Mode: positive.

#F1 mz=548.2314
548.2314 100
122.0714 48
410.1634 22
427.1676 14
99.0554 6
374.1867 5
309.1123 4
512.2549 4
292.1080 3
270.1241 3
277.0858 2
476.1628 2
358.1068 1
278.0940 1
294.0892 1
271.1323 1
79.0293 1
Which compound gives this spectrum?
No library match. Formula: undetermined. By mass alone: 122.0714 C6H8N3+, 99.0554 C4H7N2O+. Retention 407 s.

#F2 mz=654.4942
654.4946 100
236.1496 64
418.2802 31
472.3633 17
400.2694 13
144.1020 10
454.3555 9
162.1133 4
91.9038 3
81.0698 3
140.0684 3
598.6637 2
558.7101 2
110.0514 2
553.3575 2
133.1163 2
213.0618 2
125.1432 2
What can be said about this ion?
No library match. Formula: undetermined. By mass alone: 162.1133 C7H16NO3+, 144.1020 C7H14NO2+. Retention 409 s.

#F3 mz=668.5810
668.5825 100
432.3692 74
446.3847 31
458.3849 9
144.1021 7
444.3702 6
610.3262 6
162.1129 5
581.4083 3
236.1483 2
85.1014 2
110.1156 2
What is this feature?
Tentative composition C40H78NO6+. Retention 409 s.
Assigned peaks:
668.5825: C40H78NO6+ precursor
458.3849: C26H52NO5+
446.3847: C25H52NO5+
444.3702: C25H50NO5+
432.3692: C24H50NO5+
162.1129: C7H16NO3+
144.1021: C7H14NO2+

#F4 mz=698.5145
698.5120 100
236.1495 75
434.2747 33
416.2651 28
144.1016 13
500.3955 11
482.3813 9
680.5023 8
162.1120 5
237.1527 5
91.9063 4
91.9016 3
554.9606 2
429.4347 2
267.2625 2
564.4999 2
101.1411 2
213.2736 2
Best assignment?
Tentative composition C41H73KNO5+. Another ion of the same compound would help confirm this. Retention 413 s.
Assigned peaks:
698.5120: C41H73KNO5+ precursor
680.5023: C41H71KNO4+ (loss of H2O)
236.1495: C10H22NO5+
162.1120: C7H16NO3+
144.1016: C7H14NO2+

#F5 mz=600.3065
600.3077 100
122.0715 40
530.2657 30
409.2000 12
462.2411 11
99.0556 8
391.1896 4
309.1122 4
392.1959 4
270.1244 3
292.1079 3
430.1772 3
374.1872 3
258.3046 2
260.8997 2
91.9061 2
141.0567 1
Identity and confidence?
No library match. Formula: undetermined. By mass alone: 122.0715 C6H8N3+, 99.0556 C4H7N2O+. Retention 420 s.

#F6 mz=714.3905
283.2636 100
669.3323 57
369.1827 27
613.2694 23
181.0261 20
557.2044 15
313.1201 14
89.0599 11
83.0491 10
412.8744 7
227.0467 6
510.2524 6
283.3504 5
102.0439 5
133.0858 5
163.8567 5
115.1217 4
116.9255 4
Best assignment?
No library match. Formula: undetermined. Neutral losses: C2H7N to 669.3323. By mass alone: 89.0599 C4H9O2+, 83.0491 C5H7O+. Retention 433 s.

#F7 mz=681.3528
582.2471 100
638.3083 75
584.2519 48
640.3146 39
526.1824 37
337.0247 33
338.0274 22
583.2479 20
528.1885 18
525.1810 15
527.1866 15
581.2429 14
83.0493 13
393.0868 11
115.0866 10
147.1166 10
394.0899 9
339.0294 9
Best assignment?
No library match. Formula: undetermined. By mass alone: 147.1166 C11H15+, 115.0866 C5H11N2O+, 83.0493 C5H7O+. Retention 440 s.

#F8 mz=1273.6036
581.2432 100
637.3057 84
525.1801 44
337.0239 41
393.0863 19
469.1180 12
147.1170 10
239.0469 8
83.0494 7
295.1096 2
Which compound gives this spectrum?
The ion at 637.3057 would be the monomer if this is a proton-bound dimer. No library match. Formula: undetermined. By mass alone: 147.1170 C11H15+, 83.0494 C5H7O+. Retention 441 s.

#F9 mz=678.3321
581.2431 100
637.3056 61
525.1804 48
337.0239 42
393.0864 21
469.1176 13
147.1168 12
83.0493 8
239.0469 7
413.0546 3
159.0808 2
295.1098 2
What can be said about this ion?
Tentative composition C35H54NO8P2+. Another ion of the same compound would help confirm this. Retention 441 s.
Assigned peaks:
637.3056: C33H51O8P2+ (loss of C2H3N)
581.2431: C29H43O8P2+ (loss of C6H11N)
525.1804: C25H35O8P2+
469.1176: C21H27O8P2+
393.0864: C15H23O8P2+
337.0239: C11H15O8P2+
239.0469: C11H12O4P+
147.1168: C11H15+
83.0493: C5H7O+

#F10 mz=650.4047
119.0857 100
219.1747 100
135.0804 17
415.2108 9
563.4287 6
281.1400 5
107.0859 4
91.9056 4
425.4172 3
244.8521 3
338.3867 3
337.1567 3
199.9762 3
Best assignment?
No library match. Formula: undetermined. By mass alone: 135.0804 C9H11O+, 119.0857 C9H11+. Retention 447 s.

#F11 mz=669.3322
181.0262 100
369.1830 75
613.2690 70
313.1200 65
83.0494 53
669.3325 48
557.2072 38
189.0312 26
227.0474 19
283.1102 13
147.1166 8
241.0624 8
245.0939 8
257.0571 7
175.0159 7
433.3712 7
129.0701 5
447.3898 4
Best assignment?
Ion C34H55O9P2+, likely [M+H]+ of C34H54O9P2; structure open. Retention 449 s.
Chance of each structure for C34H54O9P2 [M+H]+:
COP(=O)(OCC1(CO)COP(=O)(Oc2ccc(C(C)(C)C)cc2C(C)(C)C)OC1)Oc1ccc(C(C)(C)C)cc1C(C)(C)C (in silico) (0.19)
other (0.81)
Assigned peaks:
669.3325: C34H55O9P2+ precursor
613.2690: C30H47O9P2+ (loss of C4H8)
557.2072: C26H39O9P2+
369.1830: C19H30O5P+
313.1200: C15H22O5P+
283.1102: C14H20O4P+
257.0571: C11H14O5P+
245.0939: C11H18O4P+
241.0624: C11H14O4P+
227.0474: C10H12O4P+
189.0312: C7H10O4P+
181.0262: C5H10O5P+
175.0159: C6H8O4P+
147.1166: C11H15+
129.0701: C10H9+
83.0494: C5H7O+

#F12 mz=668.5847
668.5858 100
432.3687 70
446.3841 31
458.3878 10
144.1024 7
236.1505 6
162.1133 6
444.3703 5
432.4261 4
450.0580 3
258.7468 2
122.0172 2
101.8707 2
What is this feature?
Tentative composition C40H78NO6+. Retention 453 s.
Assigned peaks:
668.5858: C40H78NO6+ precursor
446.3841: C25H52NO5+
444.3703: C25H50NO5+
432.3687: C24H50NO5+
236.1505: C10H22NO5+
162.1133: C7H16NO3+
144.1024: C7H14NO2+

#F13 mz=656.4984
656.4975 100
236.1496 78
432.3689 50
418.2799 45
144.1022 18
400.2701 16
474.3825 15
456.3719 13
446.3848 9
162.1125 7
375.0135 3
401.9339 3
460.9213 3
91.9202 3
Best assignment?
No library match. Formula: undetermined. By mass alone: 162.1125 C7H16NO3+, 144.1022 C7H14NO2+. Retention 461 s.

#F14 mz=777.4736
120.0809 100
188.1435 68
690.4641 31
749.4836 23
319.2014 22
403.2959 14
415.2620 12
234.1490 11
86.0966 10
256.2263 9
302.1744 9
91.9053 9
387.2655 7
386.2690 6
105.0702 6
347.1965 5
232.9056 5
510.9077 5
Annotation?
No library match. Formula: undetermined. By mass alone: 120.0809 C8H10N+, 105.0702 C8H9+, 86.0966 C5H12N+. Retention 466 s.

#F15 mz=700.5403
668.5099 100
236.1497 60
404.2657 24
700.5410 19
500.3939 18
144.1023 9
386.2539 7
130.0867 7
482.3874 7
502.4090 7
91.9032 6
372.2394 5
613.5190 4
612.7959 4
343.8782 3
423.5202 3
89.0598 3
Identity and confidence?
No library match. Formula: undetermined. By mass alone: 144.1023 C7H14NO2+, 130.0867 C6H12NO2+. Retention 472 s.

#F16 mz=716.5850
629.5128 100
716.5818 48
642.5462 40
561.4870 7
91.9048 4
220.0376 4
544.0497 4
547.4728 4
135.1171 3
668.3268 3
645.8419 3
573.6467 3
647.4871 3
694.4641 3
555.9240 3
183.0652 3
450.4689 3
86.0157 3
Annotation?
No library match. Tentative formulas, best first: C44H78NO6+ (score 0.33, explains 64%). Retention 478 s.

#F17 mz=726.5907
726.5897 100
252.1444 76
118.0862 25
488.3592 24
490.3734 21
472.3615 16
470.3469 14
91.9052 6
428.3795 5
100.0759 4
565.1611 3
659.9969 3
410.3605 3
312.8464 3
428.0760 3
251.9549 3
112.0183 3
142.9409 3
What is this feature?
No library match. Tentative formulas, best first: C42H80NO8+ (score 0.38, explains 59%). By mass alone: 118.0862 C5H12NO2+, 100.0759 C5H10NO+. Retention 508 s.

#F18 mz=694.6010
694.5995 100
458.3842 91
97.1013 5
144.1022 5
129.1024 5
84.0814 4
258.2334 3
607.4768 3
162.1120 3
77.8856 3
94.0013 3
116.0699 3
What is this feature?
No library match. Tentative formulas, best first: C42H80NO6+ (score 0.18, explains 55%). By mass alone: 144.1022 C7H14NO2+, 129.1024 C6H13N2O+, 97.1013 C7H13+. Retention 529 s.

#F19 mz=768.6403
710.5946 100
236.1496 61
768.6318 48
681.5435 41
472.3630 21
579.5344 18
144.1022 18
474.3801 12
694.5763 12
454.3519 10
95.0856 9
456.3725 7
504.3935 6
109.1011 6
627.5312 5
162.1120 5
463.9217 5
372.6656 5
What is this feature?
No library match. Formula: undetermined. By mass alone: 144.1022 C7H14NO2+, 109.1011 C8H13+, 95.0856 C7H11+. Retention 557 s.

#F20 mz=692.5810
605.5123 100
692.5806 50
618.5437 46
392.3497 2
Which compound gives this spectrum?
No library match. Tentative formulas, best first: C40H79NNaO6+ (score 0.12, explains 100%). Retention 587 s.

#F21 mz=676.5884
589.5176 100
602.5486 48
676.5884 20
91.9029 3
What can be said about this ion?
Tentative composition C42H78NO5+. Another ion of the same compound would help confirm this. Retention 595 s.
Assigned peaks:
676.5884: C42H78NO5+ precursor
589.5176: C38H69O4+ (loss of C4H9NO)

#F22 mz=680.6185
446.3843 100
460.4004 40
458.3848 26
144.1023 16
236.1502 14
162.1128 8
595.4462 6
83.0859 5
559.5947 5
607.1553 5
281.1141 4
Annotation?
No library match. Tentative formulas, best first: C42H82NO5+ (score 0.87, explains 80%). If C42H82NO5+: main product ions: 460.4004 C26H54NO5+, 458.3848 C26H52NO5+, 446.3843 C25H52NO5+, 236.1502 C10H22NO5+, 162.1128 C7H16NO3+, 83.0859 C6H11+. Retention 598 s.

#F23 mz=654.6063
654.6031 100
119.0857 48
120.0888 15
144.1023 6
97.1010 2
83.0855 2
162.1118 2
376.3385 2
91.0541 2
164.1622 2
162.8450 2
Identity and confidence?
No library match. Formula: undetermined. By mass alone: 144.1023 C7H14NO2+, 119.0857 C9H11+. Retention 609 s.

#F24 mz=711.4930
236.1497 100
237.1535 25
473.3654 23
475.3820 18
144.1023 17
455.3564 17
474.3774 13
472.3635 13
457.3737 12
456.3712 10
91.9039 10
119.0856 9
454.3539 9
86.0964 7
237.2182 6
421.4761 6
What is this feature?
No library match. Formula: undetermined. By mass alone: 144.1023 C7H14NO2+, 119.0856 C9H11+, 86.0964 C5H12N+. Retention 611 s.

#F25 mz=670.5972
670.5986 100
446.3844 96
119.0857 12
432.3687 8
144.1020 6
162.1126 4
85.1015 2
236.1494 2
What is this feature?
Tentative composition C40H80NO6+. Retention 613 s.
Assigned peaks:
670.5986: C40H80NO6+ precursor
446.3844: C25H52NO5+
432.3687: C24H50NO5+
162.1126: C7H16NO3+
144.1020: C7H14NO2+
119.0857: C9H11+

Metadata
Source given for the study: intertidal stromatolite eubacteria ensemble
Mass spectrometer: Q Exactive
Preparation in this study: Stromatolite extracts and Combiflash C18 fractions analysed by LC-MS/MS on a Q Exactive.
Sample: setting: intertidal pool
Study: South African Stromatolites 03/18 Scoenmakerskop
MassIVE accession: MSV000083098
